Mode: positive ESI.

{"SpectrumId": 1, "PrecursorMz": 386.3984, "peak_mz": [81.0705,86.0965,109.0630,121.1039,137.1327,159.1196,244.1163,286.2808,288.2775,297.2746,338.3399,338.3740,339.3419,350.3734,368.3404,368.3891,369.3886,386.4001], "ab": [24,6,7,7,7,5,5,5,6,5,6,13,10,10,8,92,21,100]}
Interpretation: Best ion formula, uncertain: C24H52NO2+. Eluted at 388 s.
Fragment ions: m/z 81.0705 C6H9+; m/z 86.0965 C5H12N+; m/z 137.1327 C10H17+; m/z 368.3891 C24H50NO+ (loss of H2O); m/z 386.4001 C24H52NO2+ (precursor)

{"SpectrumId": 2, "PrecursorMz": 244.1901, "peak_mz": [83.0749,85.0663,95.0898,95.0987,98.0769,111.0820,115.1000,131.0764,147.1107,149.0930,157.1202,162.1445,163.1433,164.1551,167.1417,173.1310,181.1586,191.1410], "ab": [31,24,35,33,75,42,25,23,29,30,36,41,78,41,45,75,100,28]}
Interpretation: Best ion formula, uncertain: C13H26NO3+. Some main peaks are unassigned, so the spectrum may be mixed. Eluted at 389 s.

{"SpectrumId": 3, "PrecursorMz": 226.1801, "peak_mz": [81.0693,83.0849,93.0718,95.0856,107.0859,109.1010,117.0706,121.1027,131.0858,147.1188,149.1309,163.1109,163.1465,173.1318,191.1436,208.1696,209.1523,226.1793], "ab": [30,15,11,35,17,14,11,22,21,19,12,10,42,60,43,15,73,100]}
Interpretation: Ion formula C13H24NO2+; adduct and structure open. Eluted at 390 s.
Fragment ions: m/z 81.0693 C6H9+; m/z 83.0849 C6H11+; m/z 95.0856 C7H11+; m/z 107.0859 C8H11+; m/z 109.1010 C8H13+; m/z 117.0706 C9H9+; m/z 131.0858 C10H11+ (loss of C3H13NO2); m/z 163.1109 C11H15O+ (loss of C2H9NO); m/z 173.1318 C13H17+ (loss of 2 H2O + NH3); m/z 191.1436 C13H19O+ (loss of H2O + NH3); m/z 208.1696 C13H22NO+ (loss of H2O); m/z 226.1793 C13H24NO2+ (precursor)

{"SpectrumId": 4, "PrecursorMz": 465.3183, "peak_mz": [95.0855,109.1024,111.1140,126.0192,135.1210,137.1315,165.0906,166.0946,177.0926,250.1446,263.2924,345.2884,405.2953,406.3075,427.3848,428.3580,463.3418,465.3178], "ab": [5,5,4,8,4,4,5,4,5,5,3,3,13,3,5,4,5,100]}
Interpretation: Best ion formula, uncertain: C25H46NaO6+. Eluted at 390 s.

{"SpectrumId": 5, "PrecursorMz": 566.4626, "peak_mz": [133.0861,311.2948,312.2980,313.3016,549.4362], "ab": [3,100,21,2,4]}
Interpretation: [M+NH4]+ of C30H60O8; probably CCCCCCCCCCCCCCCCCC(=O)OCCOCCOCCOCCOCCOCCO or a near isomer. Likely class: Fatty Acyls. Eluted at 392 s.
Chance of each structure for C30H60O8 [M+NH4]+: CCCCCCCCCCCCCCCCCC(=O)OCCOCCOCCOCCOCCOCCO 0.72; none of these 0.28
Fragment ions: m/z 311.2948 C20H39O2+; m/z 549.4362 C30H61O8+ (loss of NH3)

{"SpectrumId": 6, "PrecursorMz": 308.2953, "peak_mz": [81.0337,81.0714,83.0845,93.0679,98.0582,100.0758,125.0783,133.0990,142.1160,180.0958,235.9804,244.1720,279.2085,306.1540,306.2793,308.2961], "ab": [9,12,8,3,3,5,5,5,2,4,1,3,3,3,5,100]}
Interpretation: Low-mass fragments fit 100.0758 C5H10NO+, 81.0337 C5H5O+. Formula: undetermined. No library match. Eluted at 393 s.

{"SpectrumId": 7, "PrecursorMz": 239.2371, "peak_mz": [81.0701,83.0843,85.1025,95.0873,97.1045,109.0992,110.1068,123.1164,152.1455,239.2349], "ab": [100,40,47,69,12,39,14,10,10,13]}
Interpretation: Ion formula C16H31O+; adduct and structure open. This scan alone may not settle the call. Eluted at 395 s.

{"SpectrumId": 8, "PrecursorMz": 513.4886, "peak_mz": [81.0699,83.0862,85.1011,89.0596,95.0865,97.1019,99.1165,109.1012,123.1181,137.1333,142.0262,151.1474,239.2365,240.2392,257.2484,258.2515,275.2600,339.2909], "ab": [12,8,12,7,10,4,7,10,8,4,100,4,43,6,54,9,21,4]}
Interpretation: Best ion formula, uncertain: C32H65O4+. Eluted at 395 s.
Fragment ions: m/z 81.0699 C6H9+; m/z 83.0862 C6H11+; m/z 85.1011 C6H13+; m/z 95.0865 C7H11+; m/z 99.1165 C7H15+; m/z 109.1012 C8H13+; m/z 137.1333 C10H17+; m/z 151.1474 C11H19+; m/z 239.2365 C16H31O+; m/z 257.2484 C16H33O2+

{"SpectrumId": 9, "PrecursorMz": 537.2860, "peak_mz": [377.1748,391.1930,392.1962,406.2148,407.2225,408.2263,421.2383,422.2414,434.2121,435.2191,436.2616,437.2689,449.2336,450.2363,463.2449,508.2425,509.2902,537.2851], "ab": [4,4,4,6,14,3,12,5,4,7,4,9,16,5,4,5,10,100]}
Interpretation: Best ion formula, uncertain: C33H37N4O3+. This scan alone may not settle the call. Eluted at 397 s.
Fragment ions: m/z 377.1748 C25H21N4+; m/z 392.1962 C23H26N3O3+; m/z 407.2225 C27H27N4+; m/z 421.2383 C28H29N4+; m/z 434.2121 C30H28NO2+; m/z 437.2689 C29H33N4+; m/z 449.2336 C29H29N4O+ (loss of C4H8O2); m/z 509.2902 C32H37N4O2+ (loss of CO); m/z 537.2851 C33H37N4O3+ (precursor)

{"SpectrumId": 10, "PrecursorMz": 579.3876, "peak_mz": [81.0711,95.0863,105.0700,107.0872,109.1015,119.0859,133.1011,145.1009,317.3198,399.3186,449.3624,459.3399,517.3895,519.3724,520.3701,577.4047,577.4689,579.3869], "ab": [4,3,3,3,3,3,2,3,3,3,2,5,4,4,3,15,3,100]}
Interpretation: Low-mass fragments fit 145.1009 C11H13+, 133.1011 C10H13+, 119.0859 C9H11+, 109.1015 C8H13+, 105.0700 C8H9+. Formula: undetermined. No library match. Eluted at 397 s.

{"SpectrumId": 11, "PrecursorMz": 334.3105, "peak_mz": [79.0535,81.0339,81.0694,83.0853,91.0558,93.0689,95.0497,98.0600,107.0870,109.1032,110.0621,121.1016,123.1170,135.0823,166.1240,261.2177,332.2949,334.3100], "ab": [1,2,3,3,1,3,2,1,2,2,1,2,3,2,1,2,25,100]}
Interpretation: Ion formula C22H40NO+; adduct and structure open. Eluted at 398 s.

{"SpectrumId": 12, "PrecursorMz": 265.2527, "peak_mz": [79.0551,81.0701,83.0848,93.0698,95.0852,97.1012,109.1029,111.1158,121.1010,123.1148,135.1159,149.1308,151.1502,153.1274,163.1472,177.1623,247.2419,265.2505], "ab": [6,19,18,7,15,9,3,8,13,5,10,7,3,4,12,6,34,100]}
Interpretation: Mass differences fit H2O to 247.2419. Low-mass fragments fit 153.1274 C10H17O+, 121.1010 C9H13+, 97.1012 C7H13+, 95.0852 C7H11+, 93.0698 C7H9+, 81.0701 C6H9+. Formula: undetermined. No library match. Eluted at 401 s.

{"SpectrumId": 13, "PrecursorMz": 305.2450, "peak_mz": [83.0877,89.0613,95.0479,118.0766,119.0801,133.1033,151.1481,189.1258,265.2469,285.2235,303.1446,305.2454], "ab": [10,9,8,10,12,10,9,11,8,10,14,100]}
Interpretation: Ion formula C18H34NaO2+; adduct and structure open. Another ion of the same compound would help confirm this. Eluted at 401 s.

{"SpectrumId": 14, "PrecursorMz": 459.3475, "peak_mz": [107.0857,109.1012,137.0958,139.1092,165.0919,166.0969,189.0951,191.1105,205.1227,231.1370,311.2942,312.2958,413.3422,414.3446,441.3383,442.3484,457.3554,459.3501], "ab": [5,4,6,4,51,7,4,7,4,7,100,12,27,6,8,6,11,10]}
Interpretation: Ion formula C29H47O4+; adduct and structure open. This scan alone may not settle the call. Eluted at 403 s.
Fragment ions: m/z 107.0857 C8H11+; m/z 137.0958 C9H13O+; m/z 165.0919 C10H13O2+; m/z 231.1370 C15H19O2+; m/z 311.2942 C20H39O2+; m/z 413.3422 C28H45O2+ (loss of CH2O2); m/z 441.3383 C29H45O3+ (loss of H2O); m/z 459.3501 C29H47O4+ (precursor)

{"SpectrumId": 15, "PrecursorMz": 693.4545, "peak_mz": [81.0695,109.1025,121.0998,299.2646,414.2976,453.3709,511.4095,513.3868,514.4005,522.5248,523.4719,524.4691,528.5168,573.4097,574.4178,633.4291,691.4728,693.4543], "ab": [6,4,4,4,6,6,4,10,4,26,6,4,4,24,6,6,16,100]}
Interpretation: Low-mass fragments fit 81.0695 C6H9+. Formula: undetermined. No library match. Eluted at 404 s.

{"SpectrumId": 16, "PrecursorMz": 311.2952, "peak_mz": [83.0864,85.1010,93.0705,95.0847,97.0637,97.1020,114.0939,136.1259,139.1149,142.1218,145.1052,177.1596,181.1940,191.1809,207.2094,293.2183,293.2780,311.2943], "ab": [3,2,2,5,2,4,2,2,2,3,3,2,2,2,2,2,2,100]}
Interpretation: Best ion formula, uncertain: C20H39O2+. Eluted at 407 s.

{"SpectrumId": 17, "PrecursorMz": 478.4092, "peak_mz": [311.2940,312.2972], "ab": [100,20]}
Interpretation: Ion formula C26H56NO6+; adduct and structure open. Some main peaks are unassigned, so the spectrum may be mixed. Eluted at 407 s.

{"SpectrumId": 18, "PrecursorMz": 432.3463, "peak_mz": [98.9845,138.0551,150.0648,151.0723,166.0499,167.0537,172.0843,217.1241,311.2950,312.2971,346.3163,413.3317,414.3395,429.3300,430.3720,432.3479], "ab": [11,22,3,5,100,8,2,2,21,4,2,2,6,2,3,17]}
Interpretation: C27H46NO3+; most likely C27H45NO3 as [M+H]+. No structure assigned. This scan alone may not settle the call. Eluted at 408 s.
Fragment ions: m/z 138.0551 C7H8NO2+; m/z 166.0499 C8H8NO3+; m/z 311.2950 C20H39O2+; m/z 432.3479 C27H46NO3+ (precursor)

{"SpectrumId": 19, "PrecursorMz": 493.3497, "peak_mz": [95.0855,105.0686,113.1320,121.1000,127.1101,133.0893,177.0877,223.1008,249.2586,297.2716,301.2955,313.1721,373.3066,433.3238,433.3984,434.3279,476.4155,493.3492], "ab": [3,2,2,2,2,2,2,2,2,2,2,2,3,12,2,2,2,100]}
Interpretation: Best ion formula, uncertain: C27H50NaO6+. Eluted at 409 s.

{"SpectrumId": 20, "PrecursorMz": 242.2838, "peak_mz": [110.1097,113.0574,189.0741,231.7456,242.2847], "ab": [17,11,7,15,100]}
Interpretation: Ion formula C16H36N+; adduct and structure open. Eluted at 409 s.

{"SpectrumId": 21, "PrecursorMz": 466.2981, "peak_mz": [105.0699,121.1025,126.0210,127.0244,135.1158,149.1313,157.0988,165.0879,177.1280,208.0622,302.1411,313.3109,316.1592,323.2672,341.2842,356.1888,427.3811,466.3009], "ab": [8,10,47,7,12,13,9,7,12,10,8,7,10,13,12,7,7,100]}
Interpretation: C26H44NO4S+; most likely C26H43NO4S as [M+H]+. No structure assigned. Eluted at 409 s.

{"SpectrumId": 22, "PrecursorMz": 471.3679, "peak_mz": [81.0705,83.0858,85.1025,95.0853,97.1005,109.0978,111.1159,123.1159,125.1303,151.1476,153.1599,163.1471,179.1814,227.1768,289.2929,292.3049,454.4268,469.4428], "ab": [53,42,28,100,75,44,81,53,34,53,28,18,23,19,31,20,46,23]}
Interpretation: Ion formula C27H51O6+; adduct and structure open. Eluted at 409 s.

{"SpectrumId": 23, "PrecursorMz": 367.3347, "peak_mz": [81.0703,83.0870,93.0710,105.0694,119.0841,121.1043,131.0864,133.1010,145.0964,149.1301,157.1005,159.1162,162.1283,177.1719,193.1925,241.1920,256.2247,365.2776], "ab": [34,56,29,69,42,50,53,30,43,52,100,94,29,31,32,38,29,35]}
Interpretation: Low-mass fragments fit 162.1283 C11H16N+, 159.1162 C12H15+, 157.1005 C12H13+, 145.0964 C6H13N2O2+, 133.1010 C10H13+, 105.0694 C8H9+, 81.0703 C6H9+. Candidate ion formulas, none certain: C27H43+, score 0.16. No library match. Eluted at 411 s.

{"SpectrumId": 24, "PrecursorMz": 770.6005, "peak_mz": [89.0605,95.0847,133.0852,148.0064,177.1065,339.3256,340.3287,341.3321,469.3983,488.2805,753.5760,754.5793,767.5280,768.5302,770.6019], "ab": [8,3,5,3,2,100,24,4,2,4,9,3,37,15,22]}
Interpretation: Best ion formula, uncertain: C40H84NO12+. Another ion of the same compound would help confirm this. Eluted at 411 s.
Fragment ions: m/z 89.0605 C4H9O2+; m/z 133.0852 C6H13O3+; m/z 339.3256 C22H43O2+; m/z 770.6019 C40H84NO12+ (precursor)

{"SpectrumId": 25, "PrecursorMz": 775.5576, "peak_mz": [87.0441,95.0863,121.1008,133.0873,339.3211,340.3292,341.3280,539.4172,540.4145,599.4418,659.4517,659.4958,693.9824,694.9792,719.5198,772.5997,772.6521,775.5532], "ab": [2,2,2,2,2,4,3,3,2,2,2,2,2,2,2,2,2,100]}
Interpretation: Best ion formula, uncertain: C40H80NaO12+. This scan alone may not settle the call. Eluted at 413 s.

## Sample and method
Species: Homo sapiens
Acquired on: maXis
Extract: 90% ethanol
Material: feces (swab extract)
Title: AMG 500 09202016
Accession: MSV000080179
